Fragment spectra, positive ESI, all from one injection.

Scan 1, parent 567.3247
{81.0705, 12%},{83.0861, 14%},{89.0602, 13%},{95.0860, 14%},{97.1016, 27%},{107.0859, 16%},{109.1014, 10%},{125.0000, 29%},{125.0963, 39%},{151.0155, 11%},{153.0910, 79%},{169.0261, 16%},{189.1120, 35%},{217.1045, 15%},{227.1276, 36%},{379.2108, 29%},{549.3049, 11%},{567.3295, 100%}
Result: Low-mass fragments fit 125.0963 C8H13O+, 109.1014 C8H13+, 107.0859 C8H11+, 97.1016 C7H13+, 95.0860 C7H11+, 89.0602 C4H9O2+, 83.0861 C6H11+, 81.0705 C6H9+. It comes off at 294 s.

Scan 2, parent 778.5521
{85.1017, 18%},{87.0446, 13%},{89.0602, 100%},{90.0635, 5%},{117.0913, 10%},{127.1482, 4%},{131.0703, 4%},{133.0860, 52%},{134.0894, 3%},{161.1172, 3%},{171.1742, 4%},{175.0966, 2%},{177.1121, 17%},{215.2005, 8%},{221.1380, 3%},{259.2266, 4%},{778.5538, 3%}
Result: Tentatively CCCCCCCCCOCCOCCOCCOCCOCCOCCOCCOCCOCCOCCOCCOCCOCCOCCO or a related isomer (C37H76O15, [M+NH4]+). (p = 0.51). It comes off at 301 s.
Peak formulas, by exact mass: 778.5538 = C37H80NO15+ (precursor); 259.2266 = C15H31O3+; 215.2005 = C13H27O2+; 177.1121 = C8H17O4+; 117.0913 = C6H13O2+; 89.0602 = C4H9O2+; 87.0446 = C4H7O2+; 85.1017 = C6H13+
Structure candidates for C37H76O15 [M+NH4]+, most likely first: 38% CCCCCCCCCOCCOCCOCCOCCOCCOCCOCCOCCOCCOCCOCCOCCOCCOCCO; 62% other

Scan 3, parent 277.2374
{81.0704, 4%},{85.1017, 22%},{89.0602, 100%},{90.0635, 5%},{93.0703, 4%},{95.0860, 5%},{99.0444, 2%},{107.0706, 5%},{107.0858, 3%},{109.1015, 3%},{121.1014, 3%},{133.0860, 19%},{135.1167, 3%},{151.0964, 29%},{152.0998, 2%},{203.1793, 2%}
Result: Tentatively 2-[2-(2-nonoxyethoxy)ethoxy]ethanol, CCCCCCCCCOCCOCCOCCO (C15H32O4, [M+H]+). (p = 0.63). It comes off at 305 s.
Peak formulas, by exact mass: 151.0964 = C6H15O4+; 107.0706 = C4H11O3+; 95.0860 = C7H11+; 93.0703 = C7H9+; 85.1017 = C6H13+
Structure candidates for C15H32O4 [M+H]+, most likely first: 63% 2-[2-(2-nonoxyethoxy)ethoxy]ethanol, CCCCCCCCCOCCOCCOCCO; 37% other

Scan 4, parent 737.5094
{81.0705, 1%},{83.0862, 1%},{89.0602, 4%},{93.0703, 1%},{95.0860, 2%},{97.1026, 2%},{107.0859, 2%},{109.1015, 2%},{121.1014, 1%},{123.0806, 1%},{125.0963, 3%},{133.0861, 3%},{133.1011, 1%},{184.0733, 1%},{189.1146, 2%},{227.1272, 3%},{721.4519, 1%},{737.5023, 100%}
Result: Low-mass fragments fit 125.0963 C8H13O+, 123.0806 C8H11O+, 121.1014 C9H13+, 109.1015 C8H13+, 107.0859 C8H11+, 95.0860 C7H11+, 93.0703 C7H9+, 89.0602 C4H9O2+, 83.0862 C6H11+, 81.0705 C6H9+. It comes off at 299 s.

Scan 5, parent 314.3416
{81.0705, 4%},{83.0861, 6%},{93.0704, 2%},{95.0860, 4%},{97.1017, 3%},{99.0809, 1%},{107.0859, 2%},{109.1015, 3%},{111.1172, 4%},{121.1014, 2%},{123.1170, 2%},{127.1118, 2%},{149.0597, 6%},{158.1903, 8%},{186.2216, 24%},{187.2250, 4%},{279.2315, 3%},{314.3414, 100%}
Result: Ion formula probably C20H44NO+. (p = 0.82). It comes off at 294 s.
Peak formulas, by exact mass: 314.3414 = C20H44NO+ (precursor); 186.2216 = C12H28N+; 158.1903 = C10H24N+; 127.1118 = C8H15O+; 123.1170 = C9H15+; 111.1172 = C8H15+; 109.1015 = C8H13+; 99.0809 = C6H11O+; 97.1017 = C7H13+; 95.0860 = C7H11+; 83.0861 = C6H11+; 81.0705 = C6H9+

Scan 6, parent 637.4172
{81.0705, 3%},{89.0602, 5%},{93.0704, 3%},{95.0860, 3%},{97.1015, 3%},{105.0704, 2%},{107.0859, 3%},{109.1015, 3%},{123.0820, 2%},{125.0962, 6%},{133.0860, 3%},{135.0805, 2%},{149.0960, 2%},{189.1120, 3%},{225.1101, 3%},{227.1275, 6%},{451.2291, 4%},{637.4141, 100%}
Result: Low-mass fragments fit 149.0960 C10H13O+, 135.0805 C9H11O+, 125.0962 C8H13O+, 109.1015 C8H13+, 107.0859 C8H11+, 105.0704 C8H9+, 97.1015 C7H13+, 95.0860 C7H11+, 93.0704 C7H9+, 89.0602 C4H9O2+, 81.0705 C6H9+. Candidate ion formulas, none certain: C33H57N4O8+, score 0.16. It comes off at 291 s.

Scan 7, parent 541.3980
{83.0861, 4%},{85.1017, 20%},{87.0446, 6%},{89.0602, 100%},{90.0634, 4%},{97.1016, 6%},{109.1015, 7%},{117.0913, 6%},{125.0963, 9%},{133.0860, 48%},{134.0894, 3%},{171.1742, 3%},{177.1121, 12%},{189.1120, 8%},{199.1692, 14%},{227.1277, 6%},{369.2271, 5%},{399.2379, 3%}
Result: Low-mass fragments fit 125.0963 C8H13O+, 117.0913 C6H13O2+, 109.1015 C8H13+, 97.1016 C7H13+, 89.0602 C4H9O2+, 87.0446 C4H7O2+, 85.1017 C6H13+. It comes off at 304 s.

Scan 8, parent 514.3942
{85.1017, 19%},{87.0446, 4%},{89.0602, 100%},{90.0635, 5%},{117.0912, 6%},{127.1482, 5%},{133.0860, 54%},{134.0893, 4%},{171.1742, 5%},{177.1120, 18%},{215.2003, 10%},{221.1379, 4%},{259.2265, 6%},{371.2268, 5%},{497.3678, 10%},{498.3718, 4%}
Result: Tentatively CCCCCCCCCOCCOCCOCCOCCOCCOCCOCCOCCO (C25H52O9, [M+NH4]+). Class: Organooxygen compounds. (p = 0.65). It comes off at 303 s.
Peak formulas, by exact mass: 497.3678 = C25H53O9+ (NH3 lost); 371.2268 = C16H35O9+; 259.2265 = C15H31O3+; 215.2003 = C13H27O2+; 177.1120 = C8H17O4+; 171.1742 = C11H23O+; 127.1482 = C9H19+; 117.0912 = C6H13O2+; 89.0602 = C4H9O2+; 87.0446 = C4H7O2+; 85.1017 = C6H13+
Structure candidates for C25H52O9 [M+NH4]+, most likely first: 65% CCCCCCCCCOCCOCCOCCOCCOCCOCCOCCOCCO; 35% other

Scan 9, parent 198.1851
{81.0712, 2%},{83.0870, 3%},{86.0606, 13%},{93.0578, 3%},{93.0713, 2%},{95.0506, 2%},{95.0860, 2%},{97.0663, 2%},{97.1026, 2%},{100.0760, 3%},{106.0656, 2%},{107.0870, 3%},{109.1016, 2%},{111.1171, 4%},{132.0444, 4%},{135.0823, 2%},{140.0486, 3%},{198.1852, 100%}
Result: Ion formula probably C12H24NO+. It comes off at 292 s.

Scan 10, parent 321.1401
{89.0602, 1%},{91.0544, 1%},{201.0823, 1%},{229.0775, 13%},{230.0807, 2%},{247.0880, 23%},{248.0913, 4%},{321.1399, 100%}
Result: Candidate ion formulas, none certain: C17H19F2N2O2+, score 0.13. It comes off at 300 s.

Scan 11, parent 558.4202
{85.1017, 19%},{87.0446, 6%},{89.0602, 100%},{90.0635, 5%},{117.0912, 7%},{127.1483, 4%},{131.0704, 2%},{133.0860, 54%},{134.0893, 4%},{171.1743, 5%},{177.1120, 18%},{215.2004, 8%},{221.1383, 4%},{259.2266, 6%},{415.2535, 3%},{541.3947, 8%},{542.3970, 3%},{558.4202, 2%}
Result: Tentatively CCCCCCCCCOCCOCCOCCOCCOCCOCCOCCOCCOCCO (C27H56O10, [M+NH4]+). (p = 0.70). It comes off at 303 s.
Peak formulas, by exact mass: 558.4202 = C27H60NO10+ (precursor); 541.3947 = C27H57O10+ (NH3 lost); 259.2266 = C15H31O3+; 221.1383 = C10H21O5+; 215.2004 = C13H27O2+; 177.1120 = C8H17O4+; 171.1743 = C11H23O+; 127.1483 = C9H19+; 117.0912 = C6H13O2+; 89.0602 = C4H9O2+; 87.0446 = C4H7O2+; 85.1017 = C6H13+
Structure candidates for C27H56O10 [M+NH4]+, most likely first: 70% CCCCCCCCCOCCOCCOCCOCCOCCOCCOCCOCCOCCO; 30% other

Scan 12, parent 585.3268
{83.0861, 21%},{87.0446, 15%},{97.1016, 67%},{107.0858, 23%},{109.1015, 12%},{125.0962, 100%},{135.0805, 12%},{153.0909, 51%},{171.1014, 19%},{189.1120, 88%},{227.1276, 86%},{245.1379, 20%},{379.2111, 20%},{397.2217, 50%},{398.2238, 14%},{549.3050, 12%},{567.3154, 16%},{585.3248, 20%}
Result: Ion formula probably C30H49O11+. It comes off at 294 s.
Peak formulas, by exact mass: 585.3248 = C30H49O11+ (precursor); 567.3154 = C30H47O10+ (H2O lost); 549.3050 = C30H45O9+ (2 H2O lost); 397.2217 = C21H33O7+; 379.2111 = C21H31O6+; 245.1379 = C12H21O5+; 227.1276 = C12H19O4+; 189.1120 = C9H17O4+; 171.1014 = C9H15O3+; 153.0909 = C9H13O2+; 135.0805 = C9H11O+; 125.0962 = C8H13O+; 109.1015 = C8H13+; 107.0858 = C8H11+; 97.1016 = C7H13+; 87.0446 = C4H7O2+; 83.0861 = C6H11+

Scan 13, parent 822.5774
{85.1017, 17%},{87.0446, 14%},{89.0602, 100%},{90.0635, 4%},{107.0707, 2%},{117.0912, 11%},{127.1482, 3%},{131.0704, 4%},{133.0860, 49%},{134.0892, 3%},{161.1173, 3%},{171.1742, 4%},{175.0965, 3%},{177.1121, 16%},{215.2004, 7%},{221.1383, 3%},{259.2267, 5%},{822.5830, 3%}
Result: Tentatively CCCCCCCCCOCCOCCOCCOCCOCCOCCOCCOCCOCCOCCOCCOCCOCCOCCOCCO or a related isomer (C39H80O16, [M+NH4]+). Class: Organooxygen compounds. (p = 0.50). It comes off at 302 s.
Peak formulas, by exact mass: 822.5830 = C39H84NO16+ (precursor); 259.2267 = C15H31O3+; 215.2004 = C13H27O2+; 177.1121 = C8H17O4+; 131.0704 = C6H11O3+; 117.0912 = C6H13O2+; 89.0602 = C4H9O2+; 87.0446 = C4H7O2+; 85.1017 = C6H13+
Structure candidates for C39H80O16 [M+NH4]+, most likely first: 34% CCCCCCCCCOCCOCCOCCOCCOCCOCCOCCOCCOCCOCCOCCOCCOCCOCCOCCO; 3% CCCCCCC(C)COCCOCCOCCOCCOCCOCCOCCOCCOCCOCCOCCOCCOCCOCCOCCO (in silico); 63% other

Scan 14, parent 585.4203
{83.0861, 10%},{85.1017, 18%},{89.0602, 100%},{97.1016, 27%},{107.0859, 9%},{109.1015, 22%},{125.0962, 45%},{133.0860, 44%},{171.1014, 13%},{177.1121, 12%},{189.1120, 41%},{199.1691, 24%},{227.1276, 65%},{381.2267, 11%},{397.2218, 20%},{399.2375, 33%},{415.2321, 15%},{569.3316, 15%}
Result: Ion C29H61O11+, likely [M+H]+ of C29H60O11; structure open. (p = 0.82). It comes off at 304 s.
Peak formulas, by exact mass: 227.1276 = C12H19O4+; 199.1691 = C12H23O2+; 189.1120 = C9H17O4+; 177.1121 = C8H17O4+; 171.1014 = C9H15O3+; 125.0962 = C8H13O+; 109.1015 = C8H13+; 107.0859 = C8H11+; 97.1016 = C7H13+; 89.0602 = C4H9O2+; 85.1017 = C6H13+; 83.0861 = C6H11+
Structure candidates for C29H60O11 [M+H]+, most likely first: 34% CCCCCCCCCOCCOCCOCCOCCOCCOCCOCCOCCOCCOCCO; 66% other

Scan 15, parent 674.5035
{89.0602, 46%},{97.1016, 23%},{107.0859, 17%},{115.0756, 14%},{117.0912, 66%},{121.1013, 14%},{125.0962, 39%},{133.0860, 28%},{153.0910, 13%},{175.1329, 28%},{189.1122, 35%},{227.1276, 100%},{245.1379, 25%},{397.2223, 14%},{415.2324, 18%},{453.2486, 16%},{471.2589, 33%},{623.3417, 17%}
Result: Tentatively PPG (11), CC(O)COC(C)COC(C)COC(C)COC(C)COC(C)COC(C)COC(C)COC(C)COC(C)COC(C)CO (C33H68O12, [M+NH4]+). A better scan would help confirm this. (p = 0.58). It comes off at 292 s.
Peak formulas, by exact mass: 245.1379 = C12H21O5+; 227.1276 = C12H19O4+; 189.1122 = C9H17O4+; 175.1329 = C9H19O3+; 153.0910 = C9H13O2+; 125.0962 = C8H13O+; 121.1013 = C9H13+; 117.0912 = C6H13O2+; 115.0756 = C6H11O2+; 107.0859 = C8H11+; 97.1016 = C7H13+; 89.0602 = C4H9O2+
Structure candidates for C33H68O12 [M+NH4]+, most likely first: 58% PPG (11), CC(O)COC(C)COC(C)COC(C)COC(C)COC(C)COC(C)COC(C)COC(C)COC(C)COC(C)CO; 42% other

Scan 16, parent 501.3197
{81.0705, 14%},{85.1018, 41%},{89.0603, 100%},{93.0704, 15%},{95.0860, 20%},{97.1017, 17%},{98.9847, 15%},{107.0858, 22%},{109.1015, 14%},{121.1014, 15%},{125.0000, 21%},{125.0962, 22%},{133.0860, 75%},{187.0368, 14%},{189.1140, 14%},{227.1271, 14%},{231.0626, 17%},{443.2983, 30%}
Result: Ion formula probably C30H45O6+. (p = 0.86). It comes off at 297 s.
Peak formulas, by exact mass: 227.1271 = C12H19O4+; 125.0962 = C8H13O+; 121.1014 = C9H13+; 109.1015 = C8H13+; 107.0858 = C8H11+; 97.1017 = C7H13+; 95.0860 = C7H11+; 93.0704 = C7H9+; 85.1018 = C6H13+; 81.0705 = C6H9+

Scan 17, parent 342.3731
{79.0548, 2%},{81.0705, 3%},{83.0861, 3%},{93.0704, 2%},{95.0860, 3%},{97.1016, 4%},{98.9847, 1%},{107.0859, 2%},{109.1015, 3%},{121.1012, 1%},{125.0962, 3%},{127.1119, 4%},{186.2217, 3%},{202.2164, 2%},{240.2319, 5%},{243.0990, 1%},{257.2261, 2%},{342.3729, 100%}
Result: Ion formula probably C22H48NO+. It comes off at 297 s.

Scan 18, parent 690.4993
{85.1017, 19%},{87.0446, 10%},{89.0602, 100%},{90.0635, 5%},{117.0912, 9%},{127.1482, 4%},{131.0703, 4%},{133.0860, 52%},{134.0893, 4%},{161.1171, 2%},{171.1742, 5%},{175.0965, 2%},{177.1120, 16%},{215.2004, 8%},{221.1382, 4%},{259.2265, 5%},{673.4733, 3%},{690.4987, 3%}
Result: Tentatively CCCCCCCCCOCCOCCOCCOCCOCCOCCOCCOCCOCCOCCOCCOCCO (C33H68O13, [M+NH4]+). Class: Organooxygen compounds. (p = 0.52). It comes off at 302 s.
Peak formulas, by exact mass: 690.4987 = C33H72NO13+ (precursor); 259.2265 = C15H31O3+; 215.2004 = C13H27O2+; 177.1120 = C8H17O4+; 171.1742 = C11H23O+; 117.0912 = C6H13O2+; 89.0602 = C4H9O2+; 87.0446 = C4H7O2+; 85.1017 = C6H13+
Structure candidates for C33H68O13 [M+NH4]+, most likely first: 52% CCCCCCCCCOCCOCCOCCOCCOCCOCCOCCOCCOCCOCCOCCOCCO; 48% other

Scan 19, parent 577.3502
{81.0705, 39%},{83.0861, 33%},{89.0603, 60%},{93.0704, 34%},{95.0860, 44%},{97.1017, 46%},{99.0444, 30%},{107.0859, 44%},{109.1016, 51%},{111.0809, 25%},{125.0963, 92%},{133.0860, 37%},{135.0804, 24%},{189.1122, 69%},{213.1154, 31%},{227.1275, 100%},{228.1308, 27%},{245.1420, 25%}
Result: Low-mass fragments fit 135.0804 C9H11O+, 125.0963 C8H13O+, 111.0809 C7H11O+, 109.1016 C8H13+, 107.0859 C8H11+, 99.0444 C5H7O2+, 97.1017 C7H13+, 95.0860 C7H11+, 93.0704 C7H9+, 89.0603 C4H9O2+, 83.0861 C6H11+, 81.0705 C6H9+. It comes off at 295 s.

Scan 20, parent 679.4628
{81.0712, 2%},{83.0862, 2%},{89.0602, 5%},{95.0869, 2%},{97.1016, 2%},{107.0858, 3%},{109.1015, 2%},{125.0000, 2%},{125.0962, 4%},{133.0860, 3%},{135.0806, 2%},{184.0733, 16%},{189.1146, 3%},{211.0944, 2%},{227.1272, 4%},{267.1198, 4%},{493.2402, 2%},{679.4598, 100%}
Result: Low-mass fragments fit 135.0806 C9H11O+, 125.0962 C8H13O+, 109.1015 C8H13+, 107.0858 C8H11+, 97.1016 C7H13+, 89.0602 C4H9O2+, 83.0862 C6H11+. It comes off at 291 s.

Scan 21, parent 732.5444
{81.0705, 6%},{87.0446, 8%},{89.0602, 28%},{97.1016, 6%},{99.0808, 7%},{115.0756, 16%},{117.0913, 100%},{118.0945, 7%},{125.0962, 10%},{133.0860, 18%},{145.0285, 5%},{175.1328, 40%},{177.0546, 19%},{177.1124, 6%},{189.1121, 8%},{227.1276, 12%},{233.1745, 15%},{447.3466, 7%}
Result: Tentatively PPG (12), CC(O)COC(C)COC(C)COC(C)COC(C)COC(C)COC(C)COC(C)COC(C)COC(C)COC(C)COC(C)CO (C36H74O13, [M+NH4]+). Class: Organooxygen compounds. (p = 0.69). It comes off at 299 s.
Peak formulas, by exact mass: 233.1745 = C12H25O4+; 227.1276 = C12H19O4+; 189.1121 = C9H17O4+; 177.1124 = C8H17O4+; 177.0546 = C10H9O3+; 175.1328 = C9H19O3+; 145.0285 = C9H5O2+; 125.0962 = C8H13O+; 117.0913 = C6H13O2+; 115.0756 = C6H11O2+; 99.0808 = C6H11O+; 97.1016 = C7H13+; 89.0602 = C4H9O2+; 87.0446 = C4H7O2+; 81.0705 = C6H9+
Structure candidates for C36H74O13 [M+NH4]+, most likely first: 69% PPG (12), CC(O)COC(C)COC(C)COC(C)COC(C)COC(C)COC(C)COC(C)COC(C)COC(C)COC(C)COC(C)CO; 5% OCCCOCCCOCCCOCCCOCCCOCCCOCCCOCCCOCCCOCCCOCCCOCCCO; 26% other

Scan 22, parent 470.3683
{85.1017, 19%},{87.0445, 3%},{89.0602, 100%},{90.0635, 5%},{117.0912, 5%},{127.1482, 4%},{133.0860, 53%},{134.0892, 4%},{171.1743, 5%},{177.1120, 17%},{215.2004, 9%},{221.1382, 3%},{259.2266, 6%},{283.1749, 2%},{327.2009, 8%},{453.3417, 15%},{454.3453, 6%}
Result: Tentatively CCCCCCCCCOCCOCCOCCOCCOCCOCCOCCO (C23H48O8, [M+NH4]+). Class: Organooxygen compounds. (p = 0.62). It comes off at 303 s.
Peak formulas, by exact mass: 453.3417 = C23H49O8+ (NH3 lost); 327.2009 = C14H31O8+; 215.2004 = C13H27O2+; 177.1120 = C8H17O4+; 171.1743 = C11H23O+; 127.1482 = C9H19+; 117.0912 = C6H13O2+; 89.0602 = C4H9O2+; 85.1017 = C6H13+
Structure candidates for C23H48O8 [M+NH4]+, most likely first: 62% CCCCCCCCCOCCOCCOCCOCCOCCOCCOCCO; 38% other

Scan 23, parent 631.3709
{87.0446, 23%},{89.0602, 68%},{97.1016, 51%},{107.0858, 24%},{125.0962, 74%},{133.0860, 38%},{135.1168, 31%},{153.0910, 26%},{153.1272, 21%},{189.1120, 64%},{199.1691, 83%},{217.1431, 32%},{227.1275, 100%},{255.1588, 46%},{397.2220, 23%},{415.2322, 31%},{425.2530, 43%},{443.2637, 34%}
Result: Ion formula probably C32H55O12+. It comes off at 305 s.
Peak formulas, by exact mass: 443.2637 = C23H39O8+; 425.2530 = C23H37O7+; 415.2322 = C21H35O8+; 397.2220 = C21H33O7+; 255.1588 = C14H23O4+; 227.1275 = C12H19O4+; 217.1431 = C11H21O4+; 199.1691 = C12H23O2+; 189.1120 = C9H17O4+; 153.1272 = C10H17O+; 153.0910 = C9H13O2+; 135.1168 = C10H15+; 125.0962 = C8H13O+; 107.0858 = C8H11+; 97.1016 = C7H13+; 89.0602 = C4H9O2+; 87.0446 = C4H7O2+

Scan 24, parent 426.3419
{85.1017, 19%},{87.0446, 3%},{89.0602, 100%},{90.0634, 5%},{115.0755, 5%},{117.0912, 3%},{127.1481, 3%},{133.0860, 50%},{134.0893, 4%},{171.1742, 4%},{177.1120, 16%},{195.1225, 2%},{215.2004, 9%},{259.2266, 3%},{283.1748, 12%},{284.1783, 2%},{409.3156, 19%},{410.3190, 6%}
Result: Tentatively CCCCCCCCCOCCOCCOCCOCCOCCOCCO (C21H44O7, [M+NH4]+). Class: Organooxygen compounds. (p = 0.66). It comes off at 303 s.
Peak formulas, by exact mass: 409.3156 = C21H45O7+ (NH3 lost); 283.1748 = C12H27O7+; 215.2004 = C13H27O2+; 177.1120 = C8H17O4+; 171.1742 = C11H23O+; 115.0755 = C6H11O2+; 89.0602 = C4H9O2+; 85.1017 = C6H13+
Structure candidates for C21H44O7 [M+NH4]+, most likely first: 66% CCCCCCCCCOCCOCCOCCOCCOCCOCCO; 34% other

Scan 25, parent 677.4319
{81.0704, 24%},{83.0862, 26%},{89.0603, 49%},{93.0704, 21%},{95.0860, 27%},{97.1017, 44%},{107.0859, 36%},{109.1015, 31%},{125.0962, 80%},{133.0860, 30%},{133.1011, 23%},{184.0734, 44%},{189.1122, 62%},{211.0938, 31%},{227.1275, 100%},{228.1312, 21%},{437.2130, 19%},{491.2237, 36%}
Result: Low-mass fragments fit 125.0962 C8H13O+, 109.1015 C8H13+, 107.0859 C8H11+, 97.1017 C7H13+, 95.0860 C7H11+, 93.0704 C7H9+, 89.0603 C4H9O2+, 83.0862 C6H11+, 81.0704 C6H9+. It comes off at 298 s.

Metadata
Study organism: Homo sapiens
MS platform: Q Exactive
Preparation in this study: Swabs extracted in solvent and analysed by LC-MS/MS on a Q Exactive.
Area: passenger
Material: car surface swab
Data set: MS Group 3 through 3
Tags: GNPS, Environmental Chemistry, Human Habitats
